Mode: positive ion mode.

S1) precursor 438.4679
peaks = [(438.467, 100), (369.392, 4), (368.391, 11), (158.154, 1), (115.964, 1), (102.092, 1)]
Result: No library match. No confident formula. Small ions: 158.154 C9H20NO+, 102.092 C5H12NO+. RT 710 s.

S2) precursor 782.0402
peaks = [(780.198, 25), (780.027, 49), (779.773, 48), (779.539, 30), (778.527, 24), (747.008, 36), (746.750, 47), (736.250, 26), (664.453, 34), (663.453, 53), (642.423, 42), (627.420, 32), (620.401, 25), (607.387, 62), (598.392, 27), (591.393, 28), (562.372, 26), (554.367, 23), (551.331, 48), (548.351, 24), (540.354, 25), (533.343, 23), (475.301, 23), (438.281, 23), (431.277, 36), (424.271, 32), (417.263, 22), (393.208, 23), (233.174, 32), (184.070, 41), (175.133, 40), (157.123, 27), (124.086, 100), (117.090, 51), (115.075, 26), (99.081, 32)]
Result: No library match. No confident formula. Small ions: 124.086 C6H10N3+, 115.075 C6H11O2+, 99.081 C6H11O+. RT 705 s.

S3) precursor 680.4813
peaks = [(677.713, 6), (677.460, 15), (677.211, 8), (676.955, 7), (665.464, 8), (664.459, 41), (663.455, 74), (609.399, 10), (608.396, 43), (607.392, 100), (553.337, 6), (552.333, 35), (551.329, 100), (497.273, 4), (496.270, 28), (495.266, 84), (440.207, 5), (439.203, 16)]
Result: Likely Tris(2,4-di-tert-butylphenyl)phosphate, CC(C)(C)c1ccc(OP(=O)(Oc2ccc(C(C)(C)C)cc2C(C)(C)C)Oc2ccc(C(C)(C)C)cc2C(C)(C)C)c(C(C)(C)C)c1 (C42H63O4P, [M+NH4]+). RT 706 s.
Candidates for C42H63O4P [M+NH4]+, with the chance of each: Tris(2,4-di-tert-butylphenyl)phosphate, CC(C)(C)c1ccc(OP(=O)(Oc2ccc(C(C)(C)C)cc2C(C)(C)C)Oc2ccc(C(C)(C)C)cc2C(C)(C)C)c(C(C)(C)C)c1 80% | other 20%

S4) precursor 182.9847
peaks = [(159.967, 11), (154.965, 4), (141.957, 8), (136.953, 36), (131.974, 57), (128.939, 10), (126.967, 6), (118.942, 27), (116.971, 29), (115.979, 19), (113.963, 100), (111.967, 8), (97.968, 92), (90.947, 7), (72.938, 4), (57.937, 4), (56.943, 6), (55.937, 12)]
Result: Likely inorganic or metal-containing ion. RT 803 s.

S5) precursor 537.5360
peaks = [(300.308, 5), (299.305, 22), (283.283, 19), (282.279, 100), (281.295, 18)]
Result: [M+H]+ of C34H68N2O2; a weak lead is N-[2-(hexadecanoylamino)ethyl]hexadecanamide, CCCCCCCCCCCCCCCC(=O)NCCNC(=O)CCCCCCCCCCCCCCC or something close to it. RT 719 s.
Candidates for C34H68N2O2 [M+H]+, with the chance of each: N-[2-(hexadecanoylamino)ethyl]hexadecanamide, CCCCCCCCCCCCCCCC(=O)NCCNC(=O)CCCCCCCCCCCCCCC 53% | other 47%

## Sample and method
Source given for the study: food metagenome
MS platform: maXis
Preparation in this study: Ethanol extraction of food samples; C18 reversed-phase UHPLC on a Bruker maXis Impact, positive-mode LC-MS/MS.
Food group: Pine_nuts_Pignolias
Extract: ethanol
Method: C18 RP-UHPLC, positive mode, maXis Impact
Material: pine nuts from club med salad
Dataset: GFOP - Food - Plate15 grain
Keywords: Global FoodOmics, GFOP, food, grain, metabolome, microbiome
MassIVE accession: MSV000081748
